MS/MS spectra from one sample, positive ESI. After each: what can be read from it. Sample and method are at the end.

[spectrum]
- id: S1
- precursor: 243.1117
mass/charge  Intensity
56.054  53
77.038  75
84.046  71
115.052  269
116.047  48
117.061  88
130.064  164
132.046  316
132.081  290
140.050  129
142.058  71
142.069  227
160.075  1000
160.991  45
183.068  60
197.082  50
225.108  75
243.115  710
Ion C14H15N2O2+, likely [M+H]+ of C14H14N2O2; structure open. Confidence 0.70. It comes off at 12.2 min.
Candidates for C14H14N2O2 [M+H]+, with the chance of each: Cc1cc(C(=O)N2c3ccccc3CC2C)no1 8%; Cc1cnc(C(=O)N2c3ccccc3CC2C)o1 6%; not listed 86%
Fragment ions: 77.038 C6H5+; 84.046 C4H6NO+; 130.064 C9H8N+; 132.081 C9H10N+; 140.050 C10H6N+; 160.075 C10H10NO+ loss of C4H5NO; 243.115 C14H15N2O2+ (precursor)

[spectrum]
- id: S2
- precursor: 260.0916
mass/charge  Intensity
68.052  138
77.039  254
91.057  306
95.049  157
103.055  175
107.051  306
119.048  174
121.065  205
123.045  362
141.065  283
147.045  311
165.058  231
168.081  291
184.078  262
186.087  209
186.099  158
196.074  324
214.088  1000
Small ions: 123.045 C7H7O2+, 103.055 C8H7+, 77.039 C6H5+. No confident formula. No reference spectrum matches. It comes off at 12.3 min.

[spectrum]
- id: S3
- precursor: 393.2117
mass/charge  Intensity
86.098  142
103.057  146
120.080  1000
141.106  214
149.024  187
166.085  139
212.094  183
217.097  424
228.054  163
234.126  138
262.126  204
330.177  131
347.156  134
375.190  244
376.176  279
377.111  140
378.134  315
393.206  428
Small ions: 120.080 C8H10N+. No confident formula. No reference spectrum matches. It comes off at 12.2 min.

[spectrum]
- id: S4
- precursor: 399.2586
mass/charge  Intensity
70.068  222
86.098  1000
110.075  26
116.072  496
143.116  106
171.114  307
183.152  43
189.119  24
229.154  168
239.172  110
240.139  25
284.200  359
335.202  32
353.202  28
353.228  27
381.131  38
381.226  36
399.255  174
Tentatively Ile-Gly-Leu-Pro, CCC(C)C(N)C(=O)NCC(=O)NC(CC(C)C)C(=O)N1CCCC1C(=O)O or a related isomer (C19H34N4O5, [M+H]+). Confidence 0.52. It comes off at 12.2 min.
Fragment ions: 86.098 C5H12N+; 116.072 C5H10NO2+; 229.154 C11H21N2O3+; 239.172 C8H23N4O4+

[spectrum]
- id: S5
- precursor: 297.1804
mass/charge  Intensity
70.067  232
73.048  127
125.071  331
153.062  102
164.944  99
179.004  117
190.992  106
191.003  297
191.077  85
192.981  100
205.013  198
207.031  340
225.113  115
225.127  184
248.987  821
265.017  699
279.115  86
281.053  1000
Reads as siloxane background ion. Confidence 0.95. It comes off at 12.3 min.

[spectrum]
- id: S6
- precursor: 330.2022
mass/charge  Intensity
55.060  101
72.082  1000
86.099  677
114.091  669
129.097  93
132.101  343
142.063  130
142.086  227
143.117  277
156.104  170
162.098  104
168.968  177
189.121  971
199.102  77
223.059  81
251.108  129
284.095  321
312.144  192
Ion formula probably C15H28N3O5+. It comes off at 12.1 min.

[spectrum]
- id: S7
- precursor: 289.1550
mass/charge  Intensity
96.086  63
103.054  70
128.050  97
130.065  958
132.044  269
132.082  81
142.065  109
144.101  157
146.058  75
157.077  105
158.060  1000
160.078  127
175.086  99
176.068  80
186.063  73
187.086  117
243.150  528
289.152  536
Neutral losses: CH2O2 to 243.150. Ranked ion formulas (unconfirmed): C16H21N2O3+ (score 0.87, explains 76%). The first would be C16H20N2O3 as [M+H]+. If C16H21N2O3+: assigned ions: 243.150 C15H19N2O+, 187.086 C11H11N2O+, 175.086 C10H11N2O+, 158.060 C10H8NO+, 157.077 C10H9N2+, 144.101 C7H14NO2+, 142.065 C10H8N+, 132.082 C9H10N+, 132.044 C8H6NO+, 130.065 C9H8N+, 128.050 C9H6N+, 103.054 C8H7+. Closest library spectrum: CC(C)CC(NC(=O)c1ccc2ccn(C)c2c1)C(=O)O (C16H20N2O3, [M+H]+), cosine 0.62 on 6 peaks; too weak to name it. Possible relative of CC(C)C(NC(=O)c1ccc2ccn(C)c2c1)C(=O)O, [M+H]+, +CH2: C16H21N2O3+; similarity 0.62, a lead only. It comes off at 12.1 min.

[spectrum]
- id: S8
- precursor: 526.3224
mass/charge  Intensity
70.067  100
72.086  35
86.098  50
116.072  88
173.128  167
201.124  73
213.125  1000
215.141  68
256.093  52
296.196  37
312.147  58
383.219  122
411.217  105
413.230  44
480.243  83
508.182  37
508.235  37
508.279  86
Ion C25H44N5O7+, likely [M+H]+ of C25H43N5O7; structure open. Confidence 0.79. It comes off at 12.1 min.
Candidates for C25H43N5O7 [M+H]+, with the chance of each: CCC(C)C(NC(=O)C(CO)NC(=O)C(N)CC(C)C)C(=O)N1CCCC1C(=O)N1CCCC1C(=O)O 29%; not listed 71%
Fragment ions: 86.098 C5H12N+; 173.128 C8H17N2O2+; 201.124 C9H17N2O3+; 213.125 C10H17N2O3+; 256.093 C10H14N3O5+; 312.147 C15H22NO6+; 413.230 C20H33N2O7+

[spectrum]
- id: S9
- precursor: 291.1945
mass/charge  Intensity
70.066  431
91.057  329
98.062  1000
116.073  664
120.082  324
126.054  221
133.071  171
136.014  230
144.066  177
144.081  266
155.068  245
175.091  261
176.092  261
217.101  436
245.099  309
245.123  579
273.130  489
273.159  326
Small ions: 70.066 C4H8N+. No confident formula. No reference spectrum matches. It comes off at 12.2 min.

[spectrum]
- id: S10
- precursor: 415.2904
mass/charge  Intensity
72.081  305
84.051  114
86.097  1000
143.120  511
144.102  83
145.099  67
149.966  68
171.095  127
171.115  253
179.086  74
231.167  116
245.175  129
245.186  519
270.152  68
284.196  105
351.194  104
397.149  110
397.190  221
Small ions: 86.097 C5H12N+, 72.081 C4H10N+. No confident formula. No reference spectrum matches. It comes off at 12.2 min.

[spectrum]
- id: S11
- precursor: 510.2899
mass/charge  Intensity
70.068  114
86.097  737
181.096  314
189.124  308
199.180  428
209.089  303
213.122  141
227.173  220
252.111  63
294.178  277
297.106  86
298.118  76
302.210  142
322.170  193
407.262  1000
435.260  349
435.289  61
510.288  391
Ion C24H40N5O7+, likely [M+H]+ of C24H39N5O7; structure open. Confidence 0.84. It comes off at 12.2 min.
Fragment ions: 86.097 C5H12N+; 189.124 C8H17N2O3+; 199.180 C11H23N2O+; 294.178 C10H24N5O5+; 322.170 C11H24N5O6+; 435.260 C22H35N4O5+ loss of C2H5NO2; 510.288 C24H40N5O7+ (precursor)

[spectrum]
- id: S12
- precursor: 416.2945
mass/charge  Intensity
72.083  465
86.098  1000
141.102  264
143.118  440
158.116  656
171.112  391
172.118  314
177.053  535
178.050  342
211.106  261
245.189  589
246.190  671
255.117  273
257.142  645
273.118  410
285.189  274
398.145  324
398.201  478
Small ions: 172.118 C6H14N5O+. No confident formula. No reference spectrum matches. It comes off at 12.2 min.

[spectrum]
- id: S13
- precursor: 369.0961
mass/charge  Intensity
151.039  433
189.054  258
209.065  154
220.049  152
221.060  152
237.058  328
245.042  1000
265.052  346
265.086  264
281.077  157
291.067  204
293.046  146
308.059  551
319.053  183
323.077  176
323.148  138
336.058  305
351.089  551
The ion is C20H17O7+. It comes off at 12.1 min.

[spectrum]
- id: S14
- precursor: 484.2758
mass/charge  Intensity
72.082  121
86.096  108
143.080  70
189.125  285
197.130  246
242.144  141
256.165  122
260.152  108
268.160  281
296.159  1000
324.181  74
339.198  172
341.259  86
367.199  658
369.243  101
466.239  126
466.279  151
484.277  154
Ion formula probably C22H38N5O7+. Confidence 0.54. It comes off at 12.1 min.
Fragment ions: 72.082 C4H10N+; 86.096 C5H12N+; 197.130 C10H17N2O2+; 256.165 C12H22N3O3+; 260.152 C13H18N5O+; 268.160 C8H22N5O5+; 324.181 C17H26NO5+; 367.199 C17H27N4O5+; 484.277 C22H38N5O7+ (precursor)

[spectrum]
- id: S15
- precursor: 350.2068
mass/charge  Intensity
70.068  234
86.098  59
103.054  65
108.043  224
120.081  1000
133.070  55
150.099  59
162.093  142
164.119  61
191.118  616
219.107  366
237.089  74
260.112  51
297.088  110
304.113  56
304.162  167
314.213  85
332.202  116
Tentatively Phe-Ala-Leu, CC(C)CC(NC(=O)C(C)NC(=O)C(N)Cc1ccccc1)C(=O)O or a related isomer (C18H27N3O4, [M+H]+). Confidence 0.57. It comes off at 12.2 min.
Candidates for C18H27N3O4 [M+H]+, with the chance of each: Ala-Phe-Leu, CC(C)CC(NC(=O)C(Cc1ccccc1)NC(=O)C(C)N)C(=O)O 5%; Phe-Ala-Leu, CC(C)CC(NC(=O)C(C)NC(=O)C(N)Cc1ccccc1)C(=O)O 4%; Ala-Phe-Ile, CCC(C)C(NC(=O)C(Cc1ccccc1)NC(=O)C(C)N)C(=O)O 3%; not listed 88%
Fragment ions: 103.054 C8H7+; 108.043 C6H6NO+; 120.081 C8H10N+; 164.119 C9H14N3+; 191.118 C11H15N2O+; 237.089 C11H13N2O4+

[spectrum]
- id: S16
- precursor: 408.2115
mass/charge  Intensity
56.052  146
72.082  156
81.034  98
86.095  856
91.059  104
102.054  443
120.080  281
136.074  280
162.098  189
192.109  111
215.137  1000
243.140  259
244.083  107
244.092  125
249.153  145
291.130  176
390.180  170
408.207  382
Small ions: 102.054 C4H8NO2+, 86.095 C5H12N+, 72.082 C4H10N+. No confident formula. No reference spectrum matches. It comes off at 12.3 min.

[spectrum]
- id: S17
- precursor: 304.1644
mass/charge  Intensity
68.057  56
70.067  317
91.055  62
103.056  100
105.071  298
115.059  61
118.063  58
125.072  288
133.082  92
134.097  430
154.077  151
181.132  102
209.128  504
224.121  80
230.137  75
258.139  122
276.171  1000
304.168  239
Ion C16H22N3O3+, likely [M+H]+ of C16H21N3O3; structure open. Confidence 0.87. It comes off at 12.1 min.
Fragment ions: 91.055 C7H7+; 105.071 C8H9+; 125.072 C6H9N2O+; 134.097 C9H12N+; 181.132 C10H17N2O+; 209.128 C11H17N2O2+ loss of C5H5NO; 276.171 C15H22N3O2+ loss of CO; 304.168 C16H22N3O3+ (precursor)

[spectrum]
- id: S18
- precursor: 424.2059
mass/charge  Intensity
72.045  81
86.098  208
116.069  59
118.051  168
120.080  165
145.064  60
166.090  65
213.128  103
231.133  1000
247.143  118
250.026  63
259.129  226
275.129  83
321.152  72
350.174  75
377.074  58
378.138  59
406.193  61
Small ions: 86.098 C5H12N+, 72.045 C3H6NO+. No confident formula. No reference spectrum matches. It comes off at 12.2 min.

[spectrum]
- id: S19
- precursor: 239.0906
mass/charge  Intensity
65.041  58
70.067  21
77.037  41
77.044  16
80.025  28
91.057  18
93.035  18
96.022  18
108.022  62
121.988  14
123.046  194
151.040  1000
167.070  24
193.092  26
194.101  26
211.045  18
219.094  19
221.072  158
Ranked ion formulas (unconfirmed): C12H15O5+ (score 0.66, explains 37%). The first would be C12H14O5 as [M+H]+. If C12H15O5+: assigned ions: 151.040 C8H7O3+, 77.037 C6H5+. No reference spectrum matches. It comes off at 12.2 min.

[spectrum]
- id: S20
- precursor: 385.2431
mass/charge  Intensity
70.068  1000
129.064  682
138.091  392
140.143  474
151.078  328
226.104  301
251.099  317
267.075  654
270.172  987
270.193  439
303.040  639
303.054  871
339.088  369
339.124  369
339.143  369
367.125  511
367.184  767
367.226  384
Small ions: 140.143 C9H18N+. No confident formula. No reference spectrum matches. It comes off at 12.1 min.

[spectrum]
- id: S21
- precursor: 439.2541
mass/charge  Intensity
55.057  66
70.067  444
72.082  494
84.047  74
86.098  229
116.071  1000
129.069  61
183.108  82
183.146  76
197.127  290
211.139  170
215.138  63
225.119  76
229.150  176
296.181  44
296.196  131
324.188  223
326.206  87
Ion C21H35N4O6+, likely [M+H]+ of C21H34N4O6; structure open. Confidence 0.83. It comes off at 12.3 min.
Fragment ions: 116.071 C5H10NO2+; 129.069 C10H9+; 183.108 C4H15N4O4+; 197.127 C10H17N2O2+; 211.139 C6H19N4O4+; 215.138 C10H19N2O3+; 225.119 C6H17N4O5+; 296.181 C11H26N3O6+; 296.196 C15H26N3O3+; 326.206 C16H28N3O4+

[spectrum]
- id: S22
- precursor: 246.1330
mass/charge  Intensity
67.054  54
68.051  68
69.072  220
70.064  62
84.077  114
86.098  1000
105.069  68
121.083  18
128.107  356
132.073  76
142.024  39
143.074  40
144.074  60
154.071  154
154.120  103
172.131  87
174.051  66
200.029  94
Ranked ion formulas (unconfirmed): C11H20NO5+ (score 0.50, explains 57%). The first would be C11H19NO5 as [M+H]+. If C11H20NO5+: peaks explained: 154.071 C4H12NO5+, 128.107 C7H14NO+, 105.069 C8H9+, 86.098 C5H12N+, 70.064 C4H8N+, 68.051 C4H6N+, 67.054 C5H7+. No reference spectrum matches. It comes off at 12.1 min.

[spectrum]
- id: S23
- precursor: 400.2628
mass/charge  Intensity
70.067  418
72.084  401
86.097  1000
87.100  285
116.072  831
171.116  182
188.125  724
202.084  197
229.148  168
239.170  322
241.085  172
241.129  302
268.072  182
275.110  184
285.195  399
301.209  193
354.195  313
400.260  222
The ion is C19H35N4O5+. The selected precursor is its M+1 isotope peak. It comes off at 12.2 min.

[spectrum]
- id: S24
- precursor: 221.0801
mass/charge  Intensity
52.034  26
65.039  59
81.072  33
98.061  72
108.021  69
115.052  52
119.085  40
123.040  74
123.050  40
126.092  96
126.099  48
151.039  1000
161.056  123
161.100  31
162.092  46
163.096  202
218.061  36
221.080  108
Ranked ion formulas (unconfirmed): C12H13O4+ (score 0.72, explains 34%). If C12H13O4+: fragments: 151.039 C8H7O3+, 65.039 C5H5+. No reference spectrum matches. It comes off at 12.2 min.

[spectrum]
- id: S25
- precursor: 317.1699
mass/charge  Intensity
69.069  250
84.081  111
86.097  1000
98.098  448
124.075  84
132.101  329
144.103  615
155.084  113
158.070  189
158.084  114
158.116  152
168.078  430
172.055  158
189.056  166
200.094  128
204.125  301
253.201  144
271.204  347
Small ions: 144.103 C7H14NO2+, 98.098 C6H12N+, 86.097 C5H12N+, 84.081 C5H10N+, 69.069 C5H9+. Ranked ion formulas (unconfirmed): C14H25N2O6+ (score 0.28, explains 70%). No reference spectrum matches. It comes off at 12.1 min.

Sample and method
Source given for the study: vinegar
Acquired on: Agilent 5977B,  TripleTOF5600
Material: commercial vinegar
Project: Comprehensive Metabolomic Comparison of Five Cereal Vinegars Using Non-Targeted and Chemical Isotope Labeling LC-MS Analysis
Tags: GC-MS, LC-MS
MassIVE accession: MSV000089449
